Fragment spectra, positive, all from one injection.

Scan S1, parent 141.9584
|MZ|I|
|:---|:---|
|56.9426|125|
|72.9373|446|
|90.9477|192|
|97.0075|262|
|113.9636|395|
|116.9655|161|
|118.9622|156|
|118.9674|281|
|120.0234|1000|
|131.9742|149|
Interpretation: Reads as inorganic or metal-containing ion. Eluted at 2.4 min.

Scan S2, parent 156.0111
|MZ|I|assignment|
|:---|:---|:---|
|65.0389|276|C5H5+|
|68.0498|226|C4H6N+|
|72.9373|417||
|90.9476|148||
|92.0494|567|C6H6N+|
|108.0443|1000|C6H6NO+|
|110.0599|272||
|113.9636|591|C3NO2S+|
|115.9639|89||
|131.9741|251||
Interpretation: Ion C6H6NO2S+, likely [M+H]+ of C6H5NO2S; structure open. Eluted at 2.5 min.

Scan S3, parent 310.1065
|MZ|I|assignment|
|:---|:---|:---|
|210.0549|32|C13H8NO2+|
|210.0911|17||
|238.0860|484|C15H12NO2+|
|239.0894|30||
|282.0756|238|C16H12NO4+|
|283.0797|19||
|310.1065|1000|precursor|
Interpretation: Best ion formula, uncertain: C18H16NO4+. Eluted at 2.5 min.

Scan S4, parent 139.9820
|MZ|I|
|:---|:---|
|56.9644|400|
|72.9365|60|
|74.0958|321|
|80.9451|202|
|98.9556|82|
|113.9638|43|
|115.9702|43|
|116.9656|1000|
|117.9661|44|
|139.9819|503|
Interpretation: Reads as inorganic or metal-containing ion. Eluted at 2.5 min.

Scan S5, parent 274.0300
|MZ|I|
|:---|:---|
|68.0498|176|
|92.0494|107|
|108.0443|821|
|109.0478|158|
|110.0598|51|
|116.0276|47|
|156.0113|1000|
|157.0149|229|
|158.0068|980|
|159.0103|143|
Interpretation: No confident match or formula. Eluted at 2.5 min.

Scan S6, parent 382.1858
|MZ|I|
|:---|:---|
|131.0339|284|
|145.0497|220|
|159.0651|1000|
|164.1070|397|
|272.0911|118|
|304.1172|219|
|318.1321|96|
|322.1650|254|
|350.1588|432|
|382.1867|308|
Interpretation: Losses from the precursor: CH4O to 350.1588, C2H4O2 to 322.1650. Tentative formulas, best first: C19H28NO7+ 0.85. If C19H28NO7+: assigned ions: 350.1588 C18H24NO6+, 322.1650 C17H24NO5+, 318.1321 C17H20NO5+, 304.1172 C16H18NO5+, 164.1070 C10H14NO+, 159.0651 C7H11O4+, 145.0497 C6H9O4+, 131.0339 C5H7O4+. Eluted at 2.7 min.

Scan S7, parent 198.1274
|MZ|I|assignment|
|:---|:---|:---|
|74.0965|172||
|91.0542|1000|C7H7+|
|100.0758|39||
|113.9640|25||
|115.9643|217||
|125.0023|37||
|133.9744|39||
|174.9853|115||
|181.1001|26||
|198.1278|108|precursor|
Interpretation: Best ion formula, uncertain: C14H16N+. This scan alone may not settle the call. Eluted at 2.7 min.

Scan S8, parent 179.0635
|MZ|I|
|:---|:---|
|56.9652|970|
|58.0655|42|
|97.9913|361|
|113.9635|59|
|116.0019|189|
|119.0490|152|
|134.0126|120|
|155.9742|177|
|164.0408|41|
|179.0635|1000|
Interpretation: Reads as inorganic or metal-containing ion. This scan alone may not settle the call. Eluted at 2.7 min.

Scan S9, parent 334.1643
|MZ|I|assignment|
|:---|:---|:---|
|85.8846|53||
|121.1203|52||
|201.1151|112|C13H15NO+•|
|215.1280|267|C11H19O4+|
|229.1097|788|C14H15NO2+•|
|230.1134|93||
|256.0966|89|C15H14NO3+|
|275.1512|756|C16H21NO3+•|
|302.1392|132|C17H20NO4+|
|334.1648|1000|precursor|
Interpretation: Best ion formula, uncertain: C18H24NO5+. Eluted at 2.7 min.

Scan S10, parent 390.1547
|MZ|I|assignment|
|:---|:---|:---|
|214.0860|1000|C13H12NO2+|
|215.0898|65||
|226.0860|183|C14H12NO2+|
|229.1097|173|C14H15NO2+•|
|252.0649|251||
|270.0758|131|C15H12NO4+|
|284.0910|214|C16H14NO4+|
|298.1072|100|C17H16NO4+|
|358.1288|84|C19H20NO6+|
|390.1544|474|precursor|
Interpretation: Ion C20H24NO7+, likely [M+H]+ of C20H23NO7; structure open. Eluted at 2.8 min.

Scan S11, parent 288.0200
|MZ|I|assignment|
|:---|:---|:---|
|68.0497|102|C4H6N+|
|92.0493|66|C6H6N+|
|108.0442|495|C6H6NO+|
|109.0476|98||
|110.0599|33||
|132.0135|44||
|156.0112|1000|C6H6NO2S+|
|157.0148|220||
|158.0066|200||
|288.0196|39|precursor|
Interpretation: Tentatively Cc1onc(NS(=O)(=O)c2ccc(N)cc2)c1Cl (C10H10ClN3O3S, [M+H]+). Eluted at 2.9 min.
Chance of each structure for C10H10ClN3O3S [M+H]+: Cc1onc(NS(=O)(=O)c2ccc(N)cc2)c1Cl: 0.67; not listed: 0.33

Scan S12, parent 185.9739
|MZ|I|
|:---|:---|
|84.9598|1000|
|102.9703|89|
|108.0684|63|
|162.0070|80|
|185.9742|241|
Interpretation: Reads as inorganic or metal-containing ion. Eluted at 2.9 min.

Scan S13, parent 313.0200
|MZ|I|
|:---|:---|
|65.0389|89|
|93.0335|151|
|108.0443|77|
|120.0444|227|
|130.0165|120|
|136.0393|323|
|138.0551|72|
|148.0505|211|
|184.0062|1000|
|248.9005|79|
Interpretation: No annotation. Eluted at 2.9 min.

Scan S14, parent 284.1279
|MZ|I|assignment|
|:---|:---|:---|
|68.0497|29||
|108.0443|130|C6H6NO+|
|118.0215|29||
|156.0113|454||
|238.0862|1000|C15H12NO2+|
|239.0905|40||
|248.1690|32||
|284.1270|183|precursor|
Interpretation: Ion C17H18NO3+, likely [M+H]+ of C17H17NO3; structure open. Eluted at 3.2 min.

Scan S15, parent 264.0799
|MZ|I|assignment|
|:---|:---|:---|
|53.0389|78|C4H5+|
|82.9650|40||
|123.0789|181|C6H9N3+•|
|141.0003|233|C6H5O2S+ from *S(=O)(=O)c1ccccc1|
|198.1012|62||
|235.7540|40||
|240.9106|47||
|264.0798|1000|precursor|
Interpretation: Likely N-(4,6-dimethylpyrimidin-2-yl)benzenesulfonamide, Cc1cc(C)nc(NS(=O)(=O)c2ccccc2)n1 (C12H13N3O2S, [M+H]+). Likely class: Benzene and substituted derivatives. Eluted at 3.4 min.
Chance of each structure for C12H13N3O2S [M+H]+: N-(4,6-dimethylpyrimidin-2-yl)benzenesulfonamide, Cc1cc(C)nc(NS(=O)(=O)c2ccccc2)n1: 0.72; not listed: 0.28

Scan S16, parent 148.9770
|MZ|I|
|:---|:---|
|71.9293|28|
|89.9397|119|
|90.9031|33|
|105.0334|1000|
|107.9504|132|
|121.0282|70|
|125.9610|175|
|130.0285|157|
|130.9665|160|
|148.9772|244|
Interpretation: Probably not a sample metabolite as such: iron adduct ion, FeC2H7NO3+. Eluted at 3.5 min.

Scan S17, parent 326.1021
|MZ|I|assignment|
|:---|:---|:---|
|84.9775|42||
|107.9112|57||
|109.0090|50||
|123.0316|48||
|146.8195|62||
|254.0806|248|C15H12NO3+|
|298.0703|784|C16H12NO5+|
|326.1019|1000|precursor|
Interpretation: Best ion formula, uncertain: C18H16NO5+. Eluted at 3.5 min.
Chance of each structure for C18H17NO6 [M+H-H2O]+: CCOC(=O)C1=C(N)Oc2c(oc(CO)cc2=O)C1c1ccccc1: 0.12; not listed: 0.88

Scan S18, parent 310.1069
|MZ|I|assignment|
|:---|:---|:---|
|51.9660|35||
|65.8867|37||
|160.1563|50||
|238.0853|346|C15H12NO2+|
|282.0765|412|C16H12NO4+|
|296.2872|42||
|310.1064|1000|precursor|
Interpretation: Ion C18H16NO4+, likely [M+H]+ of C18H15NO4; structure open. Eluted at 3.5 min.
Chance of each structure for C18H15NO4 [M+H]+: ethyl 4-(1,3-dioxo-4H-isoquinolin-2-yl)benzoate, CCOC(=O)c1ccc(N2C(=O)Cc3ccccc3C2=O)cc1: 0.46; ethyl 2-(4-hydroxyphenyl)-4-oxoquinoline-1-carboxylate, CCOC(=O)n1c(-c2ccc(O)cc2)cc(=O)c2ccccc21: 0.09; not listed: 0.45

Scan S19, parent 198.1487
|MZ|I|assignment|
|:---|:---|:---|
|74.0966|379||
|91.0541|911|C7H7+|
|100.0758|113||
|106.9922|97||
|115.9641|1000||
|125.0028|103||
|133.9748|226||
|152.1436|233|C10H18N+|
|174.9851|113||
|198.1483|92|precursor|
Interpretation: Ion formula C11H20NO2+; adduct and structure open. Likely class: Benzene and substituted derivatives. Eluted at 3.6 min.

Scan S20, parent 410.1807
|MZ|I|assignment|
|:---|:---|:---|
|178.0864|410|C10H12NO2+|
|204.1017|355|C12H14NO2+|
|272.0929|246||
|300.0872|471||
|304.1174|332|C16H18NO5+|
|332.1122|272|C17H18NO6+|
|346.1270|252|C18H20NO6+|
|350.1599|1000|C18H24NO6+|
|378.1539|352|C19H24NO7+|
|382.1860|451|C19H28NO7+|
Interpretation: Ion C20H28NO8+, likely [M+H]+ of C20H27NO8; structure open. Eluted at 3.8 min.

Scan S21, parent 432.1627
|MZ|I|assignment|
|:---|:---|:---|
|188.1071|125|C12H14NO+|
|204.1024|509|C12H14NO2+|
|222.1130|240|C12H16NO3+|
|236.1286|108|C13H18NO3+|
|332.1470|90|C16H23NNaO5+|
|338.1383|90|C20H20NO4+|
|341.1280|80||
|400.1364|1000|C19H23NNaO7+|
|401.1363|89||
|432.1656|99|precursor|
Interpretation: Ion C20H27NNaO8+, likely [M+Na]+ of C20H27NO8; structure open. Another ion of the same compound would help confirm this. Eluted at 3.8 min.

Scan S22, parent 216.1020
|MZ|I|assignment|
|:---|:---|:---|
|60.0507|29||
|72.1024|26||
|151.9382|152||
|157.0267|132||
|188.1069|312|C12H14NO+|
|189.1085|31||
|216.1019|1000|precursor|
Interpretation: Ion C13H14NO2+, likely [M+H]+ of C13H13NO2; structure open. Eluted at 3.9 min.

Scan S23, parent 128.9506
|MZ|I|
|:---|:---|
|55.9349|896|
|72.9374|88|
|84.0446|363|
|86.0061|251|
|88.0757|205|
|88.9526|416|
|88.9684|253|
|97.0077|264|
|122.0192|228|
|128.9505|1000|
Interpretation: Reads as inorganic or metal-containing ion. Eluted at 3.9 min.

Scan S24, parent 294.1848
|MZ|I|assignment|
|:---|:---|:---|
|58.0656|959|C3H8N+|
|75.9925|72||
|84.0809|335|C5H10N+|
|233.2670|70||
|276.1737|1000|C20H22N+|
|277.1783|84||
|282.8646|82||
|288.9250|73||
Interpretation: Tentatively E-10-Hydroxyamitriptyline, CN(C)CCC=C1c2ccccc2CC(O)c2ccccc21 (C20H23NO, [M+H]+). Likely class: Dibenzocycloheptenes. Eluted at 4.0 min.
Chance of each structure for C20H23NO [M+H]+: E-10-Hydroxyamitriptyline, CN(C)CCC=C1c2ccccc2CC(O)c2ccccc21: 0.69; CN(C)CCCC1(O)c2ccccc2C=Cc2ccccc21: 0.07; not listed: 0.24

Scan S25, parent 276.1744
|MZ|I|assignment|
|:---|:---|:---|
|58.0656|934|C3H8N+|
|63.9837|34||
|84.0809|589|C5H10N+|
|151.9616|39||
|168.9907|40||
|231.1184|81||
|276.1741|1000|precursor|
Interpretation: Tentatively cyclobenzaprine, CN(C)CCC=C1c2ccccc2C=Cc2ccccc21 (C20H21N, [M+H]+). Likely class: Dibenzocycloheptenes. Eluted at 4.0 min.
Chance of each structure: cyclobenzaprine, CN(C)CCC=C1c2ccccc2C=Cc2ccccc21 as [M+H]+: 0.54; E-10-Hydroxyamitriptyline, CN(C)CCC=C1c2ccccc2CC(O)c2ccccc21 as [M+H-H2O]+: 0.12; not listed: 0.34

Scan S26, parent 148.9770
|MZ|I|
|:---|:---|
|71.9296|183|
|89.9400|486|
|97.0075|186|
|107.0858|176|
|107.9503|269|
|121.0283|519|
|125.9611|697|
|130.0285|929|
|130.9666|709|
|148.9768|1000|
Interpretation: Reads as inorganic or metal-containing ion. Eluted at 4.1 min.

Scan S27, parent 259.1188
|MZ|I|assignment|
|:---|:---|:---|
|194.9397|57||
|217.9566|90||
|243.0880|269|C12H11N4O2+|
|244.0942|109||
|259.1177|1000|precursor|
Interpretation: Best ion formula, uncertain: C13H15N4O2+. Eluted at 4.1 min.

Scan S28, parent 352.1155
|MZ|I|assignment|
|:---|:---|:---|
|61.9955|6||
|169.9068|7||
|249.0464|7||
|263.0986|7||
|312.1231|8|C18H18NO4+|
|334.1044|148|C18H17NNaO4+|
|335.1068|9||
|352.1154|1000|precursor|
Interpretation: Ion C18H19NNaO5+, likely [M+Na]+ of C18H19NO5; structure open. Eluted at 4.3 min.

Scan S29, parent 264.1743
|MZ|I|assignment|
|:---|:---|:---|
|91.0539|592|C7H7+|
|105.0701|445|C8H9+|
|117.0697|456|C9H9+|
|155.0856|117|C12H11+|
|191.0855|130|C15H11+|
|205.1013|84|C16H13+|
|218.1090|75||
|219.1738|1000||
|233.1326|619|C18H17+|
|264.1747|613|precursor|
Interpretation: Ion formula C19H22N+; adduct and structure open. Likely class: Dibenzocycloheptenes. Eluted at 4.3 min.

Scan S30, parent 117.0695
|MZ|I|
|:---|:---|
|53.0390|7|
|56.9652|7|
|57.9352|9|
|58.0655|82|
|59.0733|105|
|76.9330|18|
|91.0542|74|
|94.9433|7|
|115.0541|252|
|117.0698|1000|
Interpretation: Ion formula C9H9+; adduct and structure open. Eluted at 4.3 min.

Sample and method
Mass spectrometer: Q Exactive
Preparation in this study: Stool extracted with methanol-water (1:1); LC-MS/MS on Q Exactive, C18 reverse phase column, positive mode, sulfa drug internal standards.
Material: six sulfonamide standard mix
Run type: standard
Method: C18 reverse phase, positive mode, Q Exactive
Project: ONR Primary - Stool
Tags: sleep, GNPS, ONR, Stool, Metabolomics
Repository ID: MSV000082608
